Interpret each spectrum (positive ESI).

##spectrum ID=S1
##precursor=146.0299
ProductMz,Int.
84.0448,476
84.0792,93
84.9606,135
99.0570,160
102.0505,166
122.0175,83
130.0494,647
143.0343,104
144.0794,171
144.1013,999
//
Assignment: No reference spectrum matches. Formula: undetermined. RT 16 s.

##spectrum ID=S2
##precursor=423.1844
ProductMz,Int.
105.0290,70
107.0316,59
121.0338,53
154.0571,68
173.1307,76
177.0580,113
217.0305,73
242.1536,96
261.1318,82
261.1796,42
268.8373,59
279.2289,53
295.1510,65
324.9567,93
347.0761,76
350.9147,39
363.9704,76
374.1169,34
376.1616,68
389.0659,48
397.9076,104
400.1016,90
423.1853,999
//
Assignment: Composition C16H32NaO11+; not identified further. This ion alone may not settle the call. RT 81 s.

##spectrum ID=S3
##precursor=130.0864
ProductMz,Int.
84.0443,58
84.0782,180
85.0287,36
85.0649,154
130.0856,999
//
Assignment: Composition C6H12NO2+; not identified further. RT 19 s.
Peak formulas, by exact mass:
  84.0443: C4H6NO+
  85.0287: C4H5O2+
  85.0649: C5H9O+
  130.0856: precursor
Structure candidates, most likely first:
  2-amino-6-hydroxyhexanoic acid, NC(CCCCO)C(=O)O as [M+H-H2O]+ (30%)
  3-amino-6-methyloxan-2-one, CC1CCC(N)C(=O)O1 as [M+H]+ (4%)
  other (66%)

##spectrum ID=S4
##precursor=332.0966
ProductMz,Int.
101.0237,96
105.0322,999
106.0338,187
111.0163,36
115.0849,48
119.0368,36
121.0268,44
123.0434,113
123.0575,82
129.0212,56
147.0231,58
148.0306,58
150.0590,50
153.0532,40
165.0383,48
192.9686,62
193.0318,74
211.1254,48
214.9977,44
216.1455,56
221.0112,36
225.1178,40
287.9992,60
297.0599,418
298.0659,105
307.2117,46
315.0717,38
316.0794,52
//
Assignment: C13H18NO9+; most likely C13H14O9 as [M+NH4]+. No structure assigned. A better scan would help confirm this. RT 70 s.
Peak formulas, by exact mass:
  101.0237: C4H5O3+
  105.0322: C7H5O+
  121.0268: C7H5O2+
  123.0434: C7H7O2+
  153.0532: C8H9O3+
  165.0383: C5H9O6+
  193.0318: C6H9O7+
  297.0599: C13H13O8+
Structure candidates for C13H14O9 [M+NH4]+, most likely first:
  2-benzoyloxy-3,4,5-trihydroxyhexanedioic acid, O=C(OC(C(=O)O)C(O)C(O)C(O)C(=O)O)c1ccccc1 (45%)
  O=C(OC(C(O)C(=O)O)C(O)C(O)C(=O)O)c1ccccc1 (in silico) (4%)
  other (51%)

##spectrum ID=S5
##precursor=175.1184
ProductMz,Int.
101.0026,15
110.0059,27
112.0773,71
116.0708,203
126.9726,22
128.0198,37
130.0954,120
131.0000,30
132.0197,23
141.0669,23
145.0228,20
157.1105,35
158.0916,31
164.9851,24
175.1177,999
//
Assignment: Tentatively Arginine, NC(N)=NCCCC(N)C(=O)O (C6H14N4O2, [M+H]+). RT 17 s.
Peak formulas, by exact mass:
  116.0708: C5H10NO2+
  130.0954: C5H12N3O+
  158.0916: C6H12N3O2+
  175.1177: precursor
Structure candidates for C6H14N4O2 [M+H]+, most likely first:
  Arginine, NC(N)=NCCCC(N)C(=O)O (56%)
  3-amino-5-(diaminomethylideneamino)pentanoic acid, N=C(N)NCCC(N)CC(=O)O (4%)
  other (40%)

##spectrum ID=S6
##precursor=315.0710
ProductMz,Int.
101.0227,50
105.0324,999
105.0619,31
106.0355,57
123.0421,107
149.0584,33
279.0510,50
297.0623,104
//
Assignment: Tentatively 2-benzoyloxy-3,4,5-trihydroxyhexanedioic acid, O=C(OC(C(=O)O)C(O)C(O)C(O)C(=O)O)c1ccccc1 (C13H14O9, [M+H]+). RT 70 s.
Peak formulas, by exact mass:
  101.0227: C4H5O3+
  105.0324: C7H5O+
  123.0421: C7H7O2+
  279.0510: C13H11O7+
Structure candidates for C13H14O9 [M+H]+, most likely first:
  2-benzoyloxy-3,4,5-trihydroxyhexanedioic acid, O=C(OC(C(=O)O)C(O)C(O)C(O)C(=O)O)c1ccccc1 (63%)
  other (37%)

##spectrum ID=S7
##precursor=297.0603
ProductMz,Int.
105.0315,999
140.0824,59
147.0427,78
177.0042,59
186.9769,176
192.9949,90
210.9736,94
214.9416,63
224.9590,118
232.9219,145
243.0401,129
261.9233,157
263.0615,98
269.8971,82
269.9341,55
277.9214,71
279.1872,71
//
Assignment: C13H13O8+; most likely C13H12O8 as [M+H]+. No structure assigned. A better scan would help confirm this. RT 69 s.
Peak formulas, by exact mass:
  105.0315: C7H5O+
  147.0427: C9H7O2+
Structure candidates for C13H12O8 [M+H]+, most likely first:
  2-(2-benzoyloxy-2-oxoethyl)-2-hydroxybutanedioic acid, O=C(O)CC(O)(CC(=O)OC(=O)c1ccccc1)C(=O)O (8%)
  2-benzoyloxypropane-1,2,3-tricarboxylic acid, O=C(O)CC(CC(=O)O)(OC(=O)c1ccccc1)C(=O)O (5%)
  other (87%)

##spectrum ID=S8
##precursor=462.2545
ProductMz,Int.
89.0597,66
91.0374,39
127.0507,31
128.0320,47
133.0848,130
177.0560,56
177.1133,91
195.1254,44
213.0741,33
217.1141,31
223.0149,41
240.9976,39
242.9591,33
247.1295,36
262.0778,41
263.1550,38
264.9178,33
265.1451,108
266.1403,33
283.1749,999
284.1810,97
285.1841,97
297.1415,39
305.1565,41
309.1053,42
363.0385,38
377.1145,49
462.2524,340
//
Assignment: C18H40NO12+; most likely C18H36O12 as [M+NH4]+. No structure assigned. Likely class: Organooxygen compounds. RT 86 s.
Peak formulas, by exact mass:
  89.0597: C4H9O2+
  133.0848: C6H13O3+
  262.0778: C6H16NO10+
  283.1749: C12H27O7+
  462.2524: precursor
Structure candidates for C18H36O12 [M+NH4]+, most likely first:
  OCCOCCOCCOCCOCCOCCOC1OC(CO)C(O)C(O)C1O (in silico) (20%)
  other (80%)

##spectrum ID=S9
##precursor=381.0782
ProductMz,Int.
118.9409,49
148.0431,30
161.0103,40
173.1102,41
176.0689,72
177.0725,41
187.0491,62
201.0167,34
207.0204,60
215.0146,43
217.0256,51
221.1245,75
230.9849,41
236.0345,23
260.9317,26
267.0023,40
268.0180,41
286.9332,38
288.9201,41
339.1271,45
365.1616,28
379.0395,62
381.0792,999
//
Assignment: Composition C12H22KO11+; not identified further. This ion alone may not settle the call. RT 19 s.

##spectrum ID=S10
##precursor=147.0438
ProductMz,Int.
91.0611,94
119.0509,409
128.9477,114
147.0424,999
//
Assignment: Composition C9H7O2+; not identified further. A better scan would help confirm this. RT 83 s.

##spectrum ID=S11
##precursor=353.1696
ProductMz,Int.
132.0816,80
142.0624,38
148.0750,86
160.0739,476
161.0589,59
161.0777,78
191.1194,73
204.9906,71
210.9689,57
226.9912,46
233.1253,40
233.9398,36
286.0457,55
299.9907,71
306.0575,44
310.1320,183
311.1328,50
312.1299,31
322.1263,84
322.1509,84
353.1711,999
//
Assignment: [M+H]+ of C17H24N2O6; a weak lead is CNCCc1c[nH]c2ccc(OC3OC(CO)C(O)C(O)C3O)cc12 or something close to it. RT 37 s.
Peak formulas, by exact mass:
  132.0816: C9H10N+
  148.0750: C9H10NO+
  160.0739: C10H10NO+
  161.0589: C10H9O2+
  322.1263: C16H20NO6+
  353.1711: precursor
Structure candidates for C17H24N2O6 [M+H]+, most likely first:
  CNCCc1c[nH]c2ccc(OC3OC(CO)C(O)C(O)C3O)cc12 (59%)
  CNCCc1c[nH]c2cc(OC3OC(CO)C(O)C(O)C3O)ccc12 (in silico) (3%)
  other (38%)

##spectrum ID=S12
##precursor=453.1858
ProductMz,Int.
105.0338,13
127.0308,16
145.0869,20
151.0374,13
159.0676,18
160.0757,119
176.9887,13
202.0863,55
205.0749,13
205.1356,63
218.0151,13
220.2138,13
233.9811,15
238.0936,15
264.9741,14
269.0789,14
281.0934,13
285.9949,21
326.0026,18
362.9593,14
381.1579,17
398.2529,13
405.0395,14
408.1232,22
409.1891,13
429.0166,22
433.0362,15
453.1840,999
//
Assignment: Composition C21H29N2O9+; not identified further. A better scan would help confirm this. RT 77 s.

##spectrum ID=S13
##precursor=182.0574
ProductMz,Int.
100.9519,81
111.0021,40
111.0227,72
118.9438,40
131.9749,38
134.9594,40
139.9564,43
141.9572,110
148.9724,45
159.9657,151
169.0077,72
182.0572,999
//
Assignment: Best ion formula, uncertain: C7H13KNO2+. This ion alone may not settle the call. RT 17 s.

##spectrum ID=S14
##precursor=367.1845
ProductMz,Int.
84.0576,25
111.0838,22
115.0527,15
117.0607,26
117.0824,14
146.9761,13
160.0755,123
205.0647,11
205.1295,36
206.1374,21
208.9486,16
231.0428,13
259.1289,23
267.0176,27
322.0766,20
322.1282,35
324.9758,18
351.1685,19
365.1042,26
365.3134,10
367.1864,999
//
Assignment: C18H27N2O6+; most likely C18H26N2O6 as [M+H]+. No structure assigned. A better scan would help confirm this. RT 41 s.
Peak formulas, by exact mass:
  115.0527: C9H7+
  160.0755: C10H10NO+
  205.0647: C15H9O+
  206.1374: C9H20NO4+
  259.1289: C11H19N2O5+
  322.1282: C16H20NO6+
  367.1864: precursor
Structure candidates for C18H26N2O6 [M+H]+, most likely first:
  CN(C)CCc1c[nH]c2ccc(OC3OC(CO)C(O)C(O)C3O)cc12 (48%)
  CN(C)CCc1c[nH]c2cc(OC3OC(CO)C(O)C(O)C3O)ccc12 (17%)
  other (35%)

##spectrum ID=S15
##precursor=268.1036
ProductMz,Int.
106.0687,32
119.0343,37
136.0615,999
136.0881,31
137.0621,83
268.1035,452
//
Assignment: [M+H]+ of C10H13N5O4, probably Adenosine, Nc1ncnc2c1ncn2C1OC(CO)C(O)C1O. RT 33 s.
Peak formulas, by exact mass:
  136.0615: C5H6N5+ protonated adenine
  268.1035: precursor
Structure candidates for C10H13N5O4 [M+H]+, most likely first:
  Adenosine, Nc1ncnc2c1ncn2C1OC(CO)C(O)C1O (89%)
  other (11%)

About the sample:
Organism: Citrus sinensis
Acquired on: maXis 4G
Study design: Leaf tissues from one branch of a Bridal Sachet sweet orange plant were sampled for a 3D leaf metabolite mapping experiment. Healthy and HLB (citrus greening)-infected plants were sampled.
Material: leaf
Extract: ethanol (100%)
Title: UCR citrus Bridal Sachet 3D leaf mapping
